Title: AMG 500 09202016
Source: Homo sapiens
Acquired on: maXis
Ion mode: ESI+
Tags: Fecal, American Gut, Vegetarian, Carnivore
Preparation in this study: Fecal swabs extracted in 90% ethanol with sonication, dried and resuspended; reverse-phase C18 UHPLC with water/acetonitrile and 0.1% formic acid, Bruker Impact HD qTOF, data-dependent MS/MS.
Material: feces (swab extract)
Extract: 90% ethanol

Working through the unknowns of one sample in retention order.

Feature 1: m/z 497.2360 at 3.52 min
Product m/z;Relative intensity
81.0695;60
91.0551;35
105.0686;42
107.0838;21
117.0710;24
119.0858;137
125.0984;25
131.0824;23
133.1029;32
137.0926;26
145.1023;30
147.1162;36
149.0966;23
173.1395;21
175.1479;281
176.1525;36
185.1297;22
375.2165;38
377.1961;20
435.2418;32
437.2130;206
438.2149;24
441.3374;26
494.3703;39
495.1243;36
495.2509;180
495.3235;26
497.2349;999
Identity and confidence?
Small ions: 173.1395 C7H17N4O+, 147.1162 C11H15+, 119.0858 C9H11+, 81.0695 C6H9+.

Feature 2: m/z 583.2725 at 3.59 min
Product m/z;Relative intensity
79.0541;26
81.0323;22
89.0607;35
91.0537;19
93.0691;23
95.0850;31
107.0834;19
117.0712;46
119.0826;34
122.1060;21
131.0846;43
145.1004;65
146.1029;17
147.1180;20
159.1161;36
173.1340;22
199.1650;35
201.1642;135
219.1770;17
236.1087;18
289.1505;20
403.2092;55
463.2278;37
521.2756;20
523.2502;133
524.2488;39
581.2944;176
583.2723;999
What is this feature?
Mass differences fit C2H4O2 to 523.2502, C6H12O6 to 403.2092. Small ions: 159.1161 C12H15+, 145.1004 C11H13+, 95.0850 C7H11+, 91.0537 C7H7+, 79.0541 C6H7+.

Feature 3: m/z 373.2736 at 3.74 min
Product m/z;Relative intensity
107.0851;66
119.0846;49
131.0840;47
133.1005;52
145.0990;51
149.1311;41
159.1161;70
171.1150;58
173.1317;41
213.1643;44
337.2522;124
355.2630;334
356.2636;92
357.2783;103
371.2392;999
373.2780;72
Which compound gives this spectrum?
Ion formula C24H37O3+; adduct and structure open. Much of the strong signal is not assigned to this ion.

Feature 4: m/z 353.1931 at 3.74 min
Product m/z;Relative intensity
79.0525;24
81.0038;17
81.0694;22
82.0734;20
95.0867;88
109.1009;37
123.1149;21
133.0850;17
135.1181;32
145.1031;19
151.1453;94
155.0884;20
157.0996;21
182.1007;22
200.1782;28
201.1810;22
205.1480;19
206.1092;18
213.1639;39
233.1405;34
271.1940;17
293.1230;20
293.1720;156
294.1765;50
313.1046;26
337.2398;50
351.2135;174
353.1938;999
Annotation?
Best ion formula, uncertain: C17H30NaO6+.

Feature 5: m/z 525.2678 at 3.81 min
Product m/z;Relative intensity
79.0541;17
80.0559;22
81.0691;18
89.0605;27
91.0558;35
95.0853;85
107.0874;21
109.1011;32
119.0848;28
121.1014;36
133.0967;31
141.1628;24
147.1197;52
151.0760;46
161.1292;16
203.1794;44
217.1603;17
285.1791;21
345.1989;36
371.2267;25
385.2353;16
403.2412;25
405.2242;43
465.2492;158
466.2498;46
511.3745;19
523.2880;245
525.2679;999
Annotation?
Best ion formula, uncertain: C25H42NaO10+. This scan alone may not settle the call.

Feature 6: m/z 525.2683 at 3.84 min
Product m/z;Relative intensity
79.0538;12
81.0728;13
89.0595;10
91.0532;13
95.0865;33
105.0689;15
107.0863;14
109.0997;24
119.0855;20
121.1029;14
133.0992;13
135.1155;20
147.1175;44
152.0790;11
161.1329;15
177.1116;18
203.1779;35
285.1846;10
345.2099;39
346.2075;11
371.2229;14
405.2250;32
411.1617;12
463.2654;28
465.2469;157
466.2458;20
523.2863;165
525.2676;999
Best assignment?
Best ion formula, uncertain: C25H42NaO10+. This scan alone may not settle the call.

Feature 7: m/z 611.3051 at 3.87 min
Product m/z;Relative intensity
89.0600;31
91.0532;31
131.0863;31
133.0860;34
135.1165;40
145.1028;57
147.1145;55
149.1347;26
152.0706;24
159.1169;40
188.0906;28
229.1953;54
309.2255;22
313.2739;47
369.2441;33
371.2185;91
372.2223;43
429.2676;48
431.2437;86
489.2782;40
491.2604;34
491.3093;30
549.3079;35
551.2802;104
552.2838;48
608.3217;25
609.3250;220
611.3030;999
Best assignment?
Small ions: 159.1169 C12H15+, 152.0706 C8H10NO2+, 135.1165 C10H15+, 133.0860 C6H13O3+, 89.0600 C4H9O2+.

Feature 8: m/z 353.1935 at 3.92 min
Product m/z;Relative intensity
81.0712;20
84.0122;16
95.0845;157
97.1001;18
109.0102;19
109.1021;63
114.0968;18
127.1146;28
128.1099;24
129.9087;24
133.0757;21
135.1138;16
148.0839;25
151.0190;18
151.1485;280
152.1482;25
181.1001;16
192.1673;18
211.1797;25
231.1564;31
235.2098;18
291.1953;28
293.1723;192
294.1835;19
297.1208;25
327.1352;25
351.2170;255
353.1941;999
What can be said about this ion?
Best ion formula, uncertain: C17H30NaO6+. This scan alone may not settle the call.
Fragment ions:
95.0845: C7H11+
97.1001: C7H13+
151.1485: C11H19+
181.1001: C14H13+
293.1723: C15H26NaO4+ (loss of C2H4O2)
353.1941: C17H30NaO6+ (precursor)

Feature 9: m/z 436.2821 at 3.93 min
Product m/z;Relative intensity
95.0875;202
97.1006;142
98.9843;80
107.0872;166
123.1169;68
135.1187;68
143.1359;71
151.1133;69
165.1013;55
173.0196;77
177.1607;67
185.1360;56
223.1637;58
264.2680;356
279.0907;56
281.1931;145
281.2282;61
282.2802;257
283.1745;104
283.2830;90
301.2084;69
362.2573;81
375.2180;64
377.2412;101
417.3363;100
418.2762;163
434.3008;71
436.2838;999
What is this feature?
Best ion formula, uncertain: C21H43NO6P+.

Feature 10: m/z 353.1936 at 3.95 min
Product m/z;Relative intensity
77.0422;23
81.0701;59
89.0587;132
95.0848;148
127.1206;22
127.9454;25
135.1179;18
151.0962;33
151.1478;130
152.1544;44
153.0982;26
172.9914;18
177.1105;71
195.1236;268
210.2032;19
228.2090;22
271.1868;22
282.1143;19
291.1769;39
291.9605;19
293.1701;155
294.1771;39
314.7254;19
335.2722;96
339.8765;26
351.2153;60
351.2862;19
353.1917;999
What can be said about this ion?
Best ion formula, uncertain: C17H30NaO6+. This scan alone may not settle the call.

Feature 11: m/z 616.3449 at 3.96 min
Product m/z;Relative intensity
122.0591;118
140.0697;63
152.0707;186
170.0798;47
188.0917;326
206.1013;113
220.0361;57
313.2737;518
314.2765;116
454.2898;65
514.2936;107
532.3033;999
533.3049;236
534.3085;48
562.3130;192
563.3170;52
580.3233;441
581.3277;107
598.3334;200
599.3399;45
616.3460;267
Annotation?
Likely formula C27H54NO12P ([M+H]+, ion C27H55NO12P+).
Fragment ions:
122.0591: C7H8NO+
140.0697: C7H10NO2+
152.0707: C8H10NO2+
188.0917: C8H14NO4+
206.1013: C8H16NO5+
220.0361: C7H11NO5P+
313.2737: C19H37O3+
514.2936: C26H45NO7P+
532.3033: C26H47NO8P+ (loss of CH8O4)
562.3130: C27H49NO9P+ (loss of 3 H2O)
580.3233: C27H51NO10P+ (loss of 2 H2O)
598.3334: C27H53NO11P+ (loss of H2O)
616.3460: C27H55NO12P+ (precursor)
Structure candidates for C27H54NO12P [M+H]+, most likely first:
0.21 CCCCCCCCCCCCCCCC(=O)OCC(O)COP(=O)(O)OCCNCC1(O)OCC(O)C(O)C1O
0.12 CCCCCCCCCCCCCCCC(=O)OC(CO)COP(=O)(O)OCCNCC1(O)OCC(O)C(O)C1O
0.67 other

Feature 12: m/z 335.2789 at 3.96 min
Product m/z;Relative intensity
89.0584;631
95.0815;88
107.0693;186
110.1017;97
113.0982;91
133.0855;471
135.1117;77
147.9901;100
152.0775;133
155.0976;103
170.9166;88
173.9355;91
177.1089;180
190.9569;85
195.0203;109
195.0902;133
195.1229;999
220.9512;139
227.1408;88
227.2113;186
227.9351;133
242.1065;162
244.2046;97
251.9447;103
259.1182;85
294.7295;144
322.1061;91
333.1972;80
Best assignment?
Likely formula C18H38O5 ([M+H]+, ion C18H39O5+).

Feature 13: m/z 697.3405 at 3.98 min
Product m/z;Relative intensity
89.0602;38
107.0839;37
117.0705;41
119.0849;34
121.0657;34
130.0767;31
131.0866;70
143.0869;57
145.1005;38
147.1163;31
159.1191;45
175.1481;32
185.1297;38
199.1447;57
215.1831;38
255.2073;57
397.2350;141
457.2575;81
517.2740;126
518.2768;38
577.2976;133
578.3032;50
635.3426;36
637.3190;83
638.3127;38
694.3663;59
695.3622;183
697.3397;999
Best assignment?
Mass differences fit C2H4O2 to 637.3190. Small ions: 147.1163 C11H15+, 145.1005 C11H13+, 119.0849 C9H11+.

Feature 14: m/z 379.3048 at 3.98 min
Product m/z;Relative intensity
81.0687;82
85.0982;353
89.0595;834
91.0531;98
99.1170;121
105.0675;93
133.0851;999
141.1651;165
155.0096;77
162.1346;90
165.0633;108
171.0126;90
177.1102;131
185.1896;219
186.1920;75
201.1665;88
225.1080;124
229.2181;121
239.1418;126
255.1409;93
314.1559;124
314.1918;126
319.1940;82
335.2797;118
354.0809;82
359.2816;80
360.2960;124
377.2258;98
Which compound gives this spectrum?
Best ion formula, uncertain: C20H43O6+.
Fragment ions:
81.0687: C6H9+
89.0595: C4H9O2+
91.0531: C7H7+
99.1170: C7H15+
133.0851: C6H13O3+
185.1896: C12H25O+
335.2797: C18H39O5+ (loss of C2H4O)
Structure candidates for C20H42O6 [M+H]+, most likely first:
0.21 2-[2-[2-[2-(2-decoxyethoxy)ethoxy]ethoxy]ethoxy]ethanol, CCCCCCCCCCOCCOCCOCCOCCOCCO
0.04 CC(C)CCCCCCCOCCOCCOCCOCCOCCO
0.75 other

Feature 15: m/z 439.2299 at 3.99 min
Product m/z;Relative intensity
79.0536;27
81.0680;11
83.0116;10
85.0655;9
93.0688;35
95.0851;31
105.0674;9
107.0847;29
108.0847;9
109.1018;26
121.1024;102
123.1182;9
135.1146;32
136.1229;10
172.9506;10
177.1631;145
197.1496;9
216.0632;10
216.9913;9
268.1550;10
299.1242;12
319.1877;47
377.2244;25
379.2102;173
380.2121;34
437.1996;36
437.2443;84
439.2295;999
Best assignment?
Best ion formula, uncertain: C21H36NaO8+. This scan alone may not settle the call.
Fragment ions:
79.0536: C6H7+
85.0655: C5H9O+
93.0688: C7H9+
95.0851: C7H11+
107.0847: C8H11+
109.1018: C8H13+
177.1631: C13H21+
319.1877: C17H28NaO4+
379.2102: C21H31O6+ (loss of H5NaO2)
439.2295: C21H36NaO8+ (precursor)

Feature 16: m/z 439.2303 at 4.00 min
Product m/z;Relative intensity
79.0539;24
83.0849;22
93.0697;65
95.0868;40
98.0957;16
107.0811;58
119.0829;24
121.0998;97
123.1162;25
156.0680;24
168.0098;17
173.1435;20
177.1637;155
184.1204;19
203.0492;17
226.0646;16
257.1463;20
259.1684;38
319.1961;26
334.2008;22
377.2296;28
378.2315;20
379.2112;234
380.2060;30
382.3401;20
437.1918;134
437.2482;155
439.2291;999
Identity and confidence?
Best ion formula, uncertain: C21H36NaO8+.

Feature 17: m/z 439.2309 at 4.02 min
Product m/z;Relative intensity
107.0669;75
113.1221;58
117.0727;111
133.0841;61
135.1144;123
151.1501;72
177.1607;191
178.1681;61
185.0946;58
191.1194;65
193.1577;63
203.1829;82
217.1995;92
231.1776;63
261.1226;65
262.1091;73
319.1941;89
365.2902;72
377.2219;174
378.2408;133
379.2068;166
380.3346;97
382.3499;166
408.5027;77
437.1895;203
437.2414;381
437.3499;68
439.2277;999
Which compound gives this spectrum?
No annotation.

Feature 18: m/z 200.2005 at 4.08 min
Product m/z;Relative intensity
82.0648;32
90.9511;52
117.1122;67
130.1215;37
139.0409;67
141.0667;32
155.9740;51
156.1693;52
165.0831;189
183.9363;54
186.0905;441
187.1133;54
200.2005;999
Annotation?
Ion formula C12H26NO+; adduct and structure open. This scan alone may not settle the call.

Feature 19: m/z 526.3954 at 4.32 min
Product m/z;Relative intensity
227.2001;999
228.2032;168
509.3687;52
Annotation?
Likely CCCCCCCCCCCC(=O)OCCOCCOCCOCCOCCOCCOCCO or a close isomer (C26H52O9, [M+NH4]+). Class: Fatty Acyls.
Fragment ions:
227.2001: C14H27O2+
509.3687: C26H53O9+ (loss of NH3)
Structure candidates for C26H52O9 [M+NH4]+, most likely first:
0.73 CCCCCCCCCCCC(=O)OCCOCCOCCOCCOCCOCCOCCO
0.27 other
